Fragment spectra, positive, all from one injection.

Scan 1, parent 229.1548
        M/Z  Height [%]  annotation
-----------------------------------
    58.0656           1 C3H8N+ loss of C8H13NO3
    60.0813           3 C3H10N+ loss of C8H11NO3
    70.0655           7 C4H8N+ loss of C7H13NO3
    72.0810           1 C4H10N+ loss of C7H11NO3
    83.0606           1 C4H7N2+ loss of C7H14O3
    86.0966           1 C5H12N+ loss of C6H9NO3
   100.0757           4 C5H10NO+ loss of C6H11NO2
   114.0551           1 C5H8NO2+ loss of C6H13NO
   124.0758           2 C7H10NO+ loss of C4H11NO2
   142.0864          15 C7H12NO2+ loss of C4H9NO
   143.0900           1
   170.0811           1 C8H12NO3+ loss of C3H9N
   184.0604           1
   229.1549         100 precursor
Interpretation: [M]+ of C11H21N2O3; best candidate, uncertain: Tmap, CC(C(=O)N1CCCC1C(=O)[O-])[N+](C)(C)C. Likely class: Carboxylic acids and derivatives. Eluted at 23 s.
Ranked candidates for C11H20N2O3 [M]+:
Tmap, CC(C(=O)N1CCCC1C(=O)[O-])[N+](C)(C)C 0.69
not listed 0.31

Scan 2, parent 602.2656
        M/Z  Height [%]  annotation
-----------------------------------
    75.0444          17   C3H7O2+
    85.0286           7   C4H5O2+
    86.0966          17   C5H12N+
    88.0395           8  C3H6NO2+
    97.0285           7   C5H5O2+
   132.1020          18 C6H14NO2+
   164.1072          10 C10H14NO+
   210.1127          46 C11H16NO3+
   230.1389          31 C11H20NO4+
   258.1335          55 C12H20NO5+
   276.1440         100 C12H22NO6+
   277.1473          13
   438.1973          36 C18H32NO11+ loss of C6H12O5
   439.2001           8
Interpretation: Likely formula C24H43NO16 ([M+H]+, ion C24H44NO16+). Eluted at 24 s.

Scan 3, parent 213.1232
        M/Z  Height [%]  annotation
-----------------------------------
    70.0655          65 C4H8N+ loss of C6H9NO3
    87.0442          13 C4H7O2+ loss of C6H10N2O
   112.0870           5
   116.0707          16 C5H10NO2+ loss of C5H7NO
   123.0553           5 C6H7N2O+ loss of C4H10O2
   125.0710          43 C6H9N2O+ loss of C4H8O2
   126.0550          18 C6H8NO2+ loss of C4H9NO
   126.0744           4
   153.0659          14 C7H9N2O2+ loss of C3H8O
   169.0972           4
   195.0765         100
   195.1125           8 C10H15N2O2+ loss of H2O
   196.0800          16
   213.1233          33 precursor
Interpretation: Likely formula C10H16N2O3 ([M+H]+, ion C10H17N2O3+). Likely class: Carboxylic acids and derivatives. Eluted at 24 s.
Ranked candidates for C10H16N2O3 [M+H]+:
Pro-Pro, O=C(O)C1CCCN1C(=O)C1CCCN1 0.22
not listed 0.78

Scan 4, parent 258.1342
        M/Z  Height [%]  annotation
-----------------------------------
    82.0653          13 C5H8N+ loss of C7H12O5
    84.0446          14 C4H6NO+ loss of C8H14O4
    86.0965          17 C5H12N+ loss of C7H8O5
    97.0286          25 C5H5O2+ loss of C7H15NO3
   108.0444          53 C6H6NO+ loss of C6H14O4
   112.0393          12 C5H6NO2+ loss of C7H14O3
   125.0711         100
   143.0577          14
   146.0271          19
   164.1072          18 C10H14NO+ loss of C2H6O4
   210.1126          25 C11H16NO3+ loss of CH4O2
   212.1289          25 C11H18NO3+ loss of CH2O2
   240.0868          80
   241.0893          14
Interpretation: Likely formula C12H19NO5 ([M+H]+, ion C12H20NO5+). Likely class: Carboxylic acids and derivatives. A better scan would help confirm this. Eluted at 24 s.
Ranked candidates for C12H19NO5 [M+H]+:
2-[[(E)-hept-2-enoyl]amino]pentanedioic acid, CCCCC=CC(=O)NC(CCC(=O)O)C(=O)O 0.07
2-(cyclohexanecarbonylamino)pentanedioic acid, O=C(O)CCC(NC(=O)C1CCCCC1)C(=O)O 0.06
not listed 0.87

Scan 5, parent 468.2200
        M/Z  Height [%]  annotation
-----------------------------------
    86.0966          42   C5H12N+
   173.1287          34 C8H17N2O2+
   201.1234          24 C9H17N2O3+
   204.0869          22 C8H14NO5+
   251.1391         100 C13H19N2O3+
   252.1427          18
   254.1610          18 C10H24NO6+
   279.1338          39
   281.1492          48
   299.1597          29 C14H23N2O5+ loss of C4H11NO6
   309.1436          22 C15H21N2O5+ loss of C3H13NO6
   317.1714          17 C14H25N2O6+ loss of C4H9NO5
   384.1764          68 C17H26N3O7+ loss of CH8O4
   414.1867          23 C18H28N3O8+ loss of 3 H2O
Interpretation: Likely formula C18H33N3O11 ([M+H]+, ion C18H34N3O11+). Eluted at 26 s.

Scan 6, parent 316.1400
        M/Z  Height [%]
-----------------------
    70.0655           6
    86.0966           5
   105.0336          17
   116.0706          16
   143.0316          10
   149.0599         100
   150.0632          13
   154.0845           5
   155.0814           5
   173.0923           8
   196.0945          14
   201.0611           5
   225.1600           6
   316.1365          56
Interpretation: Fragments with one fitting formula: 116.0706 C5H10NO2+, 70.0655 C4H8N+. No formula scored well. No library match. Eluted at 26 s.

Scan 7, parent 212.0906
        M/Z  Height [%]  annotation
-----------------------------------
    70.0655          19 C4H8N+ loss of C6H6O4
    87.0442          71 C4H7O2+ loss of C6H7NO2
   105.0336          12 C7H5O+ loss of C3H9NO3
   112.0870           7
   121.0649          41 C8H9O+ loss of C2H5NO3
   125.0710          25
   126.0550         100 C6H8NO2+ loss of C4H6O2
   127.0584           6
   149.0599          21 C9H9O2+ loss of CH5NO2
   153.0659           8
   194.1176          12
   195.0765          62
   195.1120           8
   212.0916          67 precursor
Interpretation: Likely formula C10H13NO4 ([M+H]+, ion C10H14NO4+). Eluted at 26 s.

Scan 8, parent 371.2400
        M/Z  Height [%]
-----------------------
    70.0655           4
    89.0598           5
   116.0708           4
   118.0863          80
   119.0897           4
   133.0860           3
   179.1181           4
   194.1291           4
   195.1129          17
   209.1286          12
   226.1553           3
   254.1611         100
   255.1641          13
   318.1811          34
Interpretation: Fragments with one fitting formula: 118.0863 C5H12NO2+, 89.0598 C4H9O2+. No formula scored well. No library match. Eluted at 28 s.

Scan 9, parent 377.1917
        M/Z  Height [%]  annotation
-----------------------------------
    72.0811          20   C4H10N+
    84.0809          12   C5H10N+
   116.0707          38 C5H10NO2+
   150.0914          26  C9H12NO+
   198.1125          14 C10H16NO3+ loss of C6H13NO5
   215.1392          26 C10H19N2O3+ loss of C6H10O5
   216.1233          81 C10H18NO4+ loss of C6H11NO4
   293.1492          91 C15H21N2O4+ loss of CH8O4
   294.1525          18
   341.1710         100 C16H25N2O6+ loss of 2 H2O
   342.1744          19
   358.1978          13
   359.1805          29 C16H27N2O7+ loss of H2O
   377.1918          14 precursor
Interpretation: Likely formula C16H28N2O8 ([M+H]+, ion C16H29N2O8+). Likely class: Carboxylic acids and derivatives. Eluted at 30 s.
Ranked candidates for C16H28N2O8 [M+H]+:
CC(C)C(NCC(=O)C(O)C(O)C(O)CO)C(=O)N1CCCC1C(=O)O (in silico) 0.09
CC(C)C(NCC1(O)OC(CO)C(O)C1O)C(=O)N1CCCC1C(=O)O (in silico) 0.05
not listed 0.86

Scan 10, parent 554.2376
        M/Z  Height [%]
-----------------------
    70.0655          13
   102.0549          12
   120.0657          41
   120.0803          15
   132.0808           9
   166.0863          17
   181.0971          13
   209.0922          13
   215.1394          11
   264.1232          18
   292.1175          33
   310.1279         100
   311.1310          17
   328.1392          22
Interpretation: Fragments with one fitting formula: 132.0808 C9H10N+, 120.0803 C8H10N+, 120.0657 C4H10NO3+, 102.0549 C4H8NO2+, 70.0655 C4H8N+. No formula scored well. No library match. Eluted at 32 s.

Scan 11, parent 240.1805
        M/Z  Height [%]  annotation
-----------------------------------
    59.0496           4 C3H7O+ loss of C7H19NO4
    73.0287           3
    89.0598          67 C4H9O2+ loss of C6H17NO3
   105.0335           7
   107.0703           6 C4H11O3+ (*OCCOCCO)
   114.0914           3
   133.0860          34
   151.0967           6 C6H15O4+ (*OCCOCCOCCO)
   163.0755           8
   177.1124           7 C8H17O4+ loss of C2H9NO
   195.1228         100 C8H19O5+ loss of C2H7N
   196.1261          10
Interpretation: [M+NH4]+ of C10H22O5, probably 3,6,9,12-Tetraoxatetradecan-1-ol, CCOCCOCCOCCOCCO. Likely class: Organooxygen compounds. Eluted at 34 s.
Ranked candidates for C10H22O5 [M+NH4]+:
3,6,9,12-Tetraoxatetradecan-1-ol, CCOCCOCCOCCOCCO 0.72
not listed 0.28

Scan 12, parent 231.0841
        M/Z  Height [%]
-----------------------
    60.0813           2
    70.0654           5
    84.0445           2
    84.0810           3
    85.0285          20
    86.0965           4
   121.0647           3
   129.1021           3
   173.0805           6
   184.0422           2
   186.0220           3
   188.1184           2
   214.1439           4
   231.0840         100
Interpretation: Fragments with one fitting formula: 84.0810 C5H10N+, 84.0445 C4H6NO+, 70.0654 C4H8N+, 60.0813 C3H10N+. No formula scored well. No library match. Eluted at 37 s.

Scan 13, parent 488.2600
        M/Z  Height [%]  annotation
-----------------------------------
    70.0654          40    C4H8N+
   116.0704          14 C5H10NO2+
   164.1070          21 C10H14NO+
   194.1173          28 C11H16NO2+
   212.1282          36 C11H18NO3+
   213.1232          62 C10H17N2O3+
   230.1387         100 C11H20NO4+
   248.1492          14 C11H22NO5+
   261.1593          30 C15H21N2O2+
   291.1688          20 C16H23N2O3+ loss of C6H15NO6
   309.1801          52 C16H25N2O4+ loss of C6H13NO5
   404.2180          47 C21H30N3O5+ loss of CH8O4
   434.2292          19 C22H32N3O6+ loss of 3 H2O
   452.2386          50 C22H34N3O7+ loss of 2 H2O
Interpretation: Likely formula C22H37N3O9 ([M+H]+, ion C22H38N3O9+). Eluted at 38 s.
Ranked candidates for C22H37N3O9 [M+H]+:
CC(C)CC(NCC(=O)C(O)C(O)C(O)CO)C(=O)N1CCCC1C(=O)N1CCCC1C(=O)O (in silico) 0.09
CCC(C)C(NCC(=O)C(O)C(O)C(O)CO)C(=O)N1CCCC1C(=O)N1CCCC1C(=O)O (in silico) 0.05
not listed 0.86

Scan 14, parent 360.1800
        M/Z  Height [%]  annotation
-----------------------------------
    72.0811          43   C4H10N+
    86.0965          63   C5H12N+
   105.0336          36    C7H5O+
   116.0705          30 C5H10NO2+
   128.1070          74  C7H14NO+
   129.1023          21
   163.0754         100 C10H11O2+ loss of C10H15NO3
   164.1071          26 C10H14NO+ loss of C10H12O4
   197.1283          42
   199.1444          30
   200.1279          36 C10H18NO3+ loss of C10H8O2
   245.0771          29
   307.1641          48
   325.1763          30
Interpretation: Ion formula C20H26NO5+; adduct and structure open. A better scan would help confirm this. Eluted at 38 s.
Ranked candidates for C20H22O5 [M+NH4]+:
Di(propylene glycol) dibenzoate, CC(COCC(C)OC(=O)c1ccccc1)OC(=O)c1ccccc1 0.18
not listed 0.82

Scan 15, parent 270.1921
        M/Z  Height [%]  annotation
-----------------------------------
    60.0561           3
    86.0964           3
    98.0600           6 C5H8NO+ loss of C7H16N4O
   183.1492          21 C10H19N2O+ loss of C2H5N3O
   210.1603           2
   211.1441          80 C11H19N2O2+ loss of CH5N3
   212.1475          11
   253.1661          13 C12H21N4O2+ loss of NH3
   270.1921         100 precursor
Interpretation: [M+H]+ of C12H23N5O2; a weak lead is cyclo(L-Leu-Arg), CC(C)CC1NC(=O)C(CCCNC(=N)N)NC1=O or something close to it. Likely class: Carboxylic acids and derivatives. Eluted at 40 s.
Ranked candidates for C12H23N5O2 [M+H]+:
cyclo(L-Leu-Arg), CC(C)CC1NC(=O)C(CCCNC(=N)N)NC1=O 0.36
CCC(C)C1NC(=O)C(CCCNC(=N)N)NC1=O (in silico) 0.08
not listed 0.56

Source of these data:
Organism: Homo sapiens
MS platform: Q Exactive
Sample: method: C18 reverse phase, positive ESI, Q Exactive; extract: ethanol-water (9:1); material: feces; time: day 9
Tags: SEED, untargeted metabolomics, fecal
MassIVE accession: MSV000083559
